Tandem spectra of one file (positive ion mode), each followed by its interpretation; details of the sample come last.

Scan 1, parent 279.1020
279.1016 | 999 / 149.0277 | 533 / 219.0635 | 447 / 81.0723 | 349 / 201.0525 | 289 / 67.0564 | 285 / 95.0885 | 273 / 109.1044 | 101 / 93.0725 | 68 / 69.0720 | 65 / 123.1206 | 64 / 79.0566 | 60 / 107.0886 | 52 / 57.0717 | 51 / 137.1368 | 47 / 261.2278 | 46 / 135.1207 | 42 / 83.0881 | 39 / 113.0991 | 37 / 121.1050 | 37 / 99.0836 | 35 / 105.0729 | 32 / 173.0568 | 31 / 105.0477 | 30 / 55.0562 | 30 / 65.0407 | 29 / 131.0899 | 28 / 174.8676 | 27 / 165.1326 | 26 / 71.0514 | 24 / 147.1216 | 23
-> Best ion formula, uncertain: C10H19N2O5S+. This spectrum alone may not be enough to confirm it. Eluted at 5.9 min.

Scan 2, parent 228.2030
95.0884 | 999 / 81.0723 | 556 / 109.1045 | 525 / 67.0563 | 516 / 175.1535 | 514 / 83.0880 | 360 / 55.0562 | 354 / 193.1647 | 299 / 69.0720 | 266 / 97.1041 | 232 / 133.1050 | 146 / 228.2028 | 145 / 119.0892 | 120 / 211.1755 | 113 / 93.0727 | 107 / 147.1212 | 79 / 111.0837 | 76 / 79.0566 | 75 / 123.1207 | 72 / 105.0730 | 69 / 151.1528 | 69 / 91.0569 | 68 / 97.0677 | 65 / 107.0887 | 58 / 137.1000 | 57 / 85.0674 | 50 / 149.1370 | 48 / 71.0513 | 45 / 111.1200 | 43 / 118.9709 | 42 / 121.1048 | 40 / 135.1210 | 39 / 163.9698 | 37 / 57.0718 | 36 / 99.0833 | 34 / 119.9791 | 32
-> Precursor loses NH3 to 211.1755, H2O + NH3 to 193.1647. Eluted at 6.0 min.

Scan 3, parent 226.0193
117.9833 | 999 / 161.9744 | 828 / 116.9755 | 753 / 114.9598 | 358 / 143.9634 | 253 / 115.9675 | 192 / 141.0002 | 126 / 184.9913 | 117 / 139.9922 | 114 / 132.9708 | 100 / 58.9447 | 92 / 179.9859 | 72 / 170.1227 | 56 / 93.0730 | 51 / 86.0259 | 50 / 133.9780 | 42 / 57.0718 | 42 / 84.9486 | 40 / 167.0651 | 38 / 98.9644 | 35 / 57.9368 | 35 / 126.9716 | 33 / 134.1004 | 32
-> Likely inorganic or metal-containing ion. Estimated probability 0.80. Eluted at 6.3 min.

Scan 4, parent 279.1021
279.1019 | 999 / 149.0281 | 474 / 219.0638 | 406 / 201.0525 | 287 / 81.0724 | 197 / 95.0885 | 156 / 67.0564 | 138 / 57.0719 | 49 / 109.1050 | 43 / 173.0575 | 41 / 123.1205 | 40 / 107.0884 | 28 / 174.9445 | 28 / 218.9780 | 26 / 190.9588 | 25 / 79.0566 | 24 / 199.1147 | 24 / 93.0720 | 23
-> Best ion formula, uncertain: C18H15O3+. Possibly formed in the source. Much of the strong signal is not assigned to this ion. Eluted at 6.4 min.

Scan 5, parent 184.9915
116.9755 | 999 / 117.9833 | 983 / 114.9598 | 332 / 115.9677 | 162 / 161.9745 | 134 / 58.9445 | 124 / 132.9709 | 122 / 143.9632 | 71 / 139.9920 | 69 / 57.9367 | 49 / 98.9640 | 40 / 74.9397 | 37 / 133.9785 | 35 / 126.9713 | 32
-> Likely inorganic or metal-containing ion. Estimated probability 0.80. Eluted at 6.6 min.

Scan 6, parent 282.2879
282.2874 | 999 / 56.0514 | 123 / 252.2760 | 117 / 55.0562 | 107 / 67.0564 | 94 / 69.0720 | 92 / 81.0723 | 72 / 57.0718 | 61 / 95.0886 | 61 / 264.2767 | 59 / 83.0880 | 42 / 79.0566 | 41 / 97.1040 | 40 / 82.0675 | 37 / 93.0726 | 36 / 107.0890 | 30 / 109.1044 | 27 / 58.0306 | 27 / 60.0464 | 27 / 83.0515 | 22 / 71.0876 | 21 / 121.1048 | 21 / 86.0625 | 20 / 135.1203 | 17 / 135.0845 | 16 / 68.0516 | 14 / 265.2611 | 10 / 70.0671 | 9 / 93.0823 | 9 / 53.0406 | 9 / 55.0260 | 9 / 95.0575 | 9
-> Precursor loses H2O to 264.2767, CH2O to 252.2760. Eluted at 6.7 min.

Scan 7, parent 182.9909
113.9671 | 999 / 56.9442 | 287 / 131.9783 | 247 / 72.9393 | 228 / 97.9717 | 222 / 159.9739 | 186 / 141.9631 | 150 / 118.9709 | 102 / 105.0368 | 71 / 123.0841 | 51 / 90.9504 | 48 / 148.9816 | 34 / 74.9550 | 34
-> Likely inorganic or metal-containing ion. Estimated probability 0.80. Eluted at 6.7 min.

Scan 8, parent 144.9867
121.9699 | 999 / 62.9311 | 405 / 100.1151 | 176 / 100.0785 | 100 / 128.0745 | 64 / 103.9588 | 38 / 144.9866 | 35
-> Likely inorganic or metal-containing ion. Estimated probability 0.80. Eluted at 6.8 min.

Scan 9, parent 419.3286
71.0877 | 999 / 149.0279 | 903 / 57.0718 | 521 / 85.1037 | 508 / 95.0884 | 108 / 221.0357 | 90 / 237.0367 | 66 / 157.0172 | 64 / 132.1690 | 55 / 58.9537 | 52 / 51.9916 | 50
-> Best ion formula, uncertain: C25H43N2O3+. This scan alone may not settle the call. Much of the strong signal is not assigned to this ion. Eluted at 6.9 min.

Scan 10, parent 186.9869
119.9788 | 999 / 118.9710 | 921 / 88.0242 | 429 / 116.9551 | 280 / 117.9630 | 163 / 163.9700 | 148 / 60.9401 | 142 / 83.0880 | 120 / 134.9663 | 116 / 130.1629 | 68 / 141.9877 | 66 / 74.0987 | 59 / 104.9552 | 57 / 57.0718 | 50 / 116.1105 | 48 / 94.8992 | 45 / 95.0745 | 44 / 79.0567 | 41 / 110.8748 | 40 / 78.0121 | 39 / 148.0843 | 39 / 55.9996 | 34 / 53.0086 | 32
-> Likely inorganic or metal-containing ion. Estimated probability 0.80. Eluted at 7.0 min.

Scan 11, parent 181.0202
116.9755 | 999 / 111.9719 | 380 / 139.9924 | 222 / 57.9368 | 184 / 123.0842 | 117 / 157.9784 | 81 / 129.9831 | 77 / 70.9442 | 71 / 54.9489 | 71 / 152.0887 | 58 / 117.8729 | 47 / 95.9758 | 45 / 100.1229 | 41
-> Likely inorganic or metal-containing ion. Estimated probability 0.80. Eluted at 7.4 min.

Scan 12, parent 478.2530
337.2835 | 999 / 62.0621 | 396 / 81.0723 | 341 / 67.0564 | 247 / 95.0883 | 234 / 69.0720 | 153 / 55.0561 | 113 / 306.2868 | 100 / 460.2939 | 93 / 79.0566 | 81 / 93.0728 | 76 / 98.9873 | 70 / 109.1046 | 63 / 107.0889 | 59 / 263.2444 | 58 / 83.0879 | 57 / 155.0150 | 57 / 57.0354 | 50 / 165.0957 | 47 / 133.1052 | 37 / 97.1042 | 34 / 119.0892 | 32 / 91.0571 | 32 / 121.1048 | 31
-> Best ion formula, uncertain: C24H36N3O7+. This spectrum alone may not be enough to confirm it. Much of the strong signal is not assigned to this ion. Eluted at 7.4 min.

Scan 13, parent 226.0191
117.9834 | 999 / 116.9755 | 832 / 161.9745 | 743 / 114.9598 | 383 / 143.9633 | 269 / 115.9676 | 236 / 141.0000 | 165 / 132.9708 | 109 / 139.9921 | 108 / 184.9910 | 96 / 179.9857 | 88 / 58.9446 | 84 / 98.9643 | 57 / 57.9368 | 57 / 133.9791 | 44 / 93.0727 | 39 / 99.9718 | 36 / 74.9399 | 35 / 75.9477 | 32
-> Likely inorganic or metal-containing ion. Estimated probability 0.80. Eluted at 7.4 min.

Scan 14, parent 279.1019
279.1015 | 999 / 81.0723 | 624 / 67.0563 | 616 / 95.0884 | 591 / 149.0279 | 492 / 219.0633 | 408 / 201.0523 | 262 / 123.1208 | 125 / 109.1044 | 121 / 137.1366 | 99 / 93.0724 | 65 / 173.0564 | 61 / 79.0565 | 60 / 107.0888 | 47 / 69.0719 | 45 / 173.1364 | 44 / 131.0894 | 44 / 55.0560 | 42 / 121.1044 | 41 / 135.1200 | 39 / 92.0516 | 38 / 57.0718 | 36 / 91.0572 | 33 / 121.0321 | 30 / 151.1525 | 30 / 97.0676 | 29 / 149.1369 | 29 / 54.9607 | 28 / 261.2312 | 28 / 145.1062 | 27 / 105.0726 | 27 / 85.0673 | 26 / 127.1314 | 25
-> Best ion formula, uncertain: C18H15O3+. This scan alone may not settle the call. Much of the strong signal is not assigned to this ion. Eluted at 7.4 min.

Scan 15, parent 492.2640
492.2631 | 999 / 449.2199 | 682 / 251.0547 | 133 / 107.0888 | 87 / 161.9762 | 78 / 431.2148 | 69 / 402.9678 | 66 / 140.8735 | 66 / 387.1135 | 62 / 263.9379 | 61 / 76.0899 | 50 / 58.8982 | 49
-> Formula candidates: C23H44NO6P2+ (score 0.11, explains 41%). Eluted at 7.6 min.

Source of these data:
Organism or sample type: Mus musculus
Acquired on: Q Exactive
Data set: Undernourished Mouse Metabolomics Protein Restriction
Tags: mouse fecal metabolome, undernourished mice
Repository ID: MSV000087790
